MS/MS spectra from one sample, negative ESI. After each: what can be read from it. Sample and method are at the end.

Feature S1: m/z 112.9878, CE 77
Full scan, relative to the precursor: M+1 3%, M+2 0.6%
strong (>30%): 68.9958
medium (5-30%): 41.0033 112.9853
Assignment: Likely formula C4H2O4 ([M-H]-, ion C4HO4-). Retention 3.6 min.

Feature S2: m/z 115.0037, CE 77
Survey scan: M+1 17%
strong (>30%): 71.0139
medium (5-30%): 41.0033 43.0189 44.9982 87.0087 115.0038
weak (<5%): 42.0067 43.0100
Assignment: Mass differences fit CO2 to 71.0139, C2H2O3 to 41.0033. Low-mass fragments fit 87.0087 C3H3O3-, 71.0139 C3H3O2-, 43.0189 C2H3O-, 41.0033 C2HO-. No formula scored well. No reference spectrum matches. Retention 3.6 min.

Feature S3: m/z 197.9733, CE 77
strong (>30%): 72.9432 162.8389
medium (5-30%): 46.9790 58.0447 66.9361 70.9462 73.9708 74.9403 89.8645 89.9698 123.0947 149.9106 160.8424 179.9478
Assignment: Likely inorganic or metal-containing ion. (p = 0.80). Retention 3.6 min.

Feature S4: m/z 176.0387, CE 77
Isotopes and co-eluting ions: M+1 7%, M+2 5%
strong (>30%): 98.0612 [C5H8NO- (loss of CH2O2S)]
medium (5-30%): 176.0387 [C6H10NO3S- precursor]
Assignment: Likely formula C6H11NO3S ([M-H]-, ion C6H10NO3S-). Class: Carboxylic acids and derivatives. (p = 0.90). Retention 3.6 min.

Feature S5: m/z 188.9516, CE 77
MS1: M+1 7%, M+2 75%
strong (>30%): 144.9618 [C6H3Cl2- (loss of CO2)]
medium (5-30%): 59.0139 147.0315 188.9515 [C7H3Cl2O2- precursor]
weak (<5%): 46.9534 47.9173 49.0190 92.9913 107.8858
Assignment: Likely formula C7H4Cl2O2 ([M-H]-, ion C7H3Cl2O2-). A better scan would help confirm this. (p = 0.93). Retention 3.6 min.
Possible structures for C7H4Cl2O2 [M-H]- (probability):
2,4-Dichlorobenzoic acid, O=C(O)c1ccc(Cl)cc1Cl: 44%
3,4-dichlorobenzoic acid, O=C(O)c1ccc(Cl)c(Cl)c1: 9%
2,5-dichlorobenzoic acid, O=C(O)c1cc(Cl)ccc1Cl: 9%
something else: 38%

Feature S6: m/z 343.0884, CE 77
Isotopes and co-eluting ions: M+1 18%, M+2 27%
strong (>30%): 51.9762 70.9462 176.0716 [C10H10NO2-] 229.1350 [C14H17N2O-] 252.0835
Assignment: [M+Cl]- of C15H20N2O3S; best candidate, uncertain: benzylpenilloic acid, CC1(C)SC(CNC(=O)Cc2ccccc2)NC1C(=O)O. Another ion of the same compound would help confirm this. (p = 0.67). Retention 3.6 min.

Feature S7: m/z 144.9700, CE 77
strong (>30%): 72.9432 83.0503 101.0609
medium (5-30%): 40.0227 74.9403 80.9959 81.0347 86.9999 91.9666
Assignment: Likely inorganic or metal-containing ion. A better scan would help confirm this. (p = 0.78). Retention 3.6 min.

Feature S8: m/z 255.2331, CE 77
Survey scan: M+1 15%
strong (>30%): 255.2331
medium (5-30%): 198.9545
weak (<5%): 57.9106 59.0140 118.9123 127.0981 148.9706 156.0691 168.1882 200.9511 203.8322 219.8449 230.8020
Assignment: Tentative composition C16H31O2-. Retention 3.6 min.

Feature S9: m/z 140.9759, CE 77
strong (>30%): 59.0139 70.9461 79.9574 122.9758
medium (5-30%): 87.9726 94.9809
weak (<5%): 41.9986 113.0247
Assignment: Likely inorganic or metal-containing ion. (p = 0.80). Retention 3.7 min.

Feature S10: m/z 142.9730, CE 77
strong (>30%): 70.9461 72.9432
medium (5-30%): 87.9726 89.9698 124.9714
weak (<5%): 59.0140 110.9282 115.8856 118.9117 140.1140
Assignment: Likely inorganic or metal-containing ion. (p = 0.80). Retention 3.7 min.

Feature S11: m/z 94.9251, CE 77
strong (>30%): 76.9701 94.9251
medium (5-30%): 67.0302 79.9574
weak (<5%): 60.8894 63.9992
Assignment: Likely inorganic or metal-containing ion. (p = 0.80). Retention 3.7 min.

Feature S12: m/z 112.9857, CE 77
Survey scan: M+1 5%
strong (>30%): 68.9958 [CF3- (loss of CO2)]
medium (5-30%): 41.0033 112.9859 [C2F3O2- precursor]
weak (<5%): 84.9932
Assignment: Likely Trifluoroacetic acid, O=C(O)C(F)(F)F (C2HF3O2, [M-H]-). Class: Carboxylic acids and derivatives. (p = 0.81). Retention 3.7 min.
Possible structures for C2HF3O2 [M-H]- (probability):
Trifluoroacetic acid, O=C(O)C(F)(F)F: 81%
something else: 19%

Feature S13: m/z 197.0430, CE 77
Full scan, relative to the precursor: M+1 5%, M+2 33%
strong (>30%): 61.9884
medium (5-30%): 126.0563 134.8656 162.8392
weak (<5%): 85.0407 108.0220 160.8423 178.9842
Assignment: Tentative composition C7H10NaO5-. Another ion of the same compound would help confirm this. Much of the strong signal is not assigned to this ion. Retention 3.7 min.

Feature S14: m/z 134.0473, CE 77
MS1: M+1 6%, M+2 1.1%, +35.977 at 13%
strong (>30%): 134.0474 [C5H4N5- precursor]
medium (5-30%): 107.0364 [C4H3N4- (loss of HCN)]
weak (<5%): 65.0146 [C3HN2- (loss of C2H3N3)] 68.0255 92.0255 [C4H2N3- (loss of CH2N2)] 99.9259
Assignment: Likely Adenine, Nc1nc[nH]c2ncnc1-2 (C5H5N5, [M-H]-). (p = 0.75). Retention 3.8 min.
Possible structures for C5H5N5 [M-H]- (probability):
Adenine, Nc1nc[nH]c2ncnc1-2: 75%
something else: 25%

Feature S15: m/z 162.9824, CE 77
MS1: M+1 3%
strong (>30%): 61.9884 118.9927 [C2F5- (loss of CO2)]
weak (<5%): 68.0256 119.0507
Assignment: Tentative composition C3F5O2-. (p = 0.87). Retention 3.8 min.

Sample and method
Organism or sample type: Mus musculus
MS platform: Thermo orbitrap exploris 240
Study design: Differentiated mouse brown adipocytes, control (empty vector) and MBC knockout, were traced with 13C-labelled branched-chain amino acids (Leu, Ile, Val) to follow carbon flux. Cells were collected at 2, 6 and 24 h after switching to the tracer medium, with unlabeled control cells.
Time: 24 h
Genotype: control (empty vector)
Material: differentiated brown adipocytes
Treatment: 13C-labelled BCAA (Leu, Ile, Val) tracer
Sample metadata: Cell
Dataset: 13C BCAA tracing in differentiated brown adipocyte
